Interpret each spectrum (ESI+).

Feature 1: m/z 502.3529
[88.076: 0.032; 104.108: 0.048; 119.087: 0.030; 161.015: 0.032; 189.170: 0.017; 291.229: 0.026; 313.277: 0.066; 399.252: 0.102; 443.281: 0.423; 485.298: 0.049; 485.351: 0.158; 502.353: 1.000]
Losses from the precursor: C3H9N to 443.281. Low-mass fragments fit 104.108 C5H14NO+, 88.076 C4H10NO+. It comes off at 1.6 min.

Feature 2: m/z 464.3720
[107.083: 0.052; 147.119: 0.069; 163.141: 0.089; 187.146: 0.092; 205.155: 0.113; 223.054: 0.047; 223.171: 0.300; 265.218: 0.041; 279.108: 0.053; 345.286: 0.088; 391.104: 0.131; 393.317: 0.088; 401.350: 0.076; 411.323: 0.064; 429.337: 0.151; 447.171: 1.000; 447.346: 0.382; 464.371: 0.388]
Ion formula probably C28H50NO4+. A better scan would help confirm this. It comes off at 1.5 min.

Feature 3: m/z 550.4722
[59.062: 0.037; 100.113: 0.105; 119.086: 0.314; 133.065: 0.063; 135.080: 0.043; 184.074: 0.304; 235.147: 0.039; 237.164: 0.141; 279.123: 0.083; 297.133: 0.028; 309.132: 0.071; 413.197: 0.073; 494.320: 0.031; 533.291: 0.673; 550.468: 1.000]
Low-mass fragments fit 119.086 C9H11+, 100.113 C6H14N+. It comes off at 1.7 min.

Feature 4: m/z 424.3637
[89.061: 0.133; 133.086: 0.229; 177.111: 0.062; 239.149: 1.000 [C10H23O6+]; 407.336: 0.429 [C22H47O6+]; 424.364: 0.838 [precursor]]
Likely Laureth-5, CCCCCCCCCCCCOCCOCCOCCOCCOCCO or a close isomer (C22H46O6, [M+NH4]+). Likely class: Organooxygen compounds. Estimated probability 0.78. It comes off at 1.7 min.
Ranked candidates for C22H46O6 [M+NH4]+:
- Laureth-5, CCCCCCCCCCCCOCCOCCOCCOCCOCCO, p=0.78
- CCCCCCCCCCC(C)OCCOCCOCCOCCOCCO, p=0.04
- other, p=0.18

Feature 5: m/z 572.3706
[100.114: 0.011; 104.109: 0.026; 184.073: 0.159 [C5H15NO4P+]; 367.292: 0.009; 513.275: 0.011; 554.359: 0.050 [C30H53NO6P+]; 555.381: 0.008; 572.372: 1.000 [precursor]]
Ion formula probably C30H55NO7P+. Estimated probability 0.65. It comes off at 1.7 min.

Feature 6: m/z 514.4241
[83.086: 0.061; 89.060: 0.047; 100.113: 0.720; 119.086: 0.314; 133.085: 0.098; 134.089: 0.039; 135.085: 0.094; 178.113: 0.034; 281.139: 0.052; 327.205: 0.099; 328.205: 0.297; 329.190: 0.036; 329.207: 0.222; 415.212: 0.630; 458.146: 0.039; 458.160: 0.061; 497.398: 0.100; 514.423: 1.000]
Ion formula probably C26H58NO8+. What was isolated is the M+2 isotope of that ion. It comes off at 1.7 min.

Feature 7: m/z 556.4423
[89.061: 0.048; 133.085: 0.094 [C6H13O3+]; 177.112: 0.055 [C8H17O4+]; 327.203: 0.016 [C14H31O8+]; 371.228: 0.371 [C16H35O9+]; 415.286: 0.017; 497.345: 0.019; 498.345: 0.139; 503.413: 0.024; 521.418: 0.086; 526.303: 0.025; 539.421: 0.100; 556.442: 1.000 [precursor]]
[M+NH4]+ of C28H58O9; a weak lead is Octaethylene glycol monododecyl ether, CCCCCCCCCCCCOCCOCCOCCOCCOCCOCCOCCOCCO or something close to it. Likely class: Organooxygen compounds. Estimated probability 0.60. It comes off at 1.5 min.
Ranked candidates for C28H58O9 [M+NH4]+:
- Octaethylene glycol monododecyl ether, CCCCCCCCCCCCOCCOCCOCCOCCOCCOCCOCCOCCO, p=0.60
- CCCCCCCCCCC(C)OCCOCCOCCOCCOCCOCCOCCOCCO (in silico), p=0.03
- other, p=0.37

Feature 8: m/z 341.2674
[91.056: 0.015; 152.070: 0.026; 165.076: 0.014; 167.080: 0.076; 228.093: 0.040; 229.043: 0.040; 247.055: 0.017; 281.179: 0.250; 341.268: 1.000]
The ion is C18H38NaO4+. Another ion of the same compound would help confirm this. It comes off at 1.8 min.

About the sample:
Organism or sample type: Homo sapiens
Treatment: rest
Method: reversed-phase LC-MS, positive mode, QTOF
Clinical group: scleroderma, low risk of PAH
Material: plasma
Title: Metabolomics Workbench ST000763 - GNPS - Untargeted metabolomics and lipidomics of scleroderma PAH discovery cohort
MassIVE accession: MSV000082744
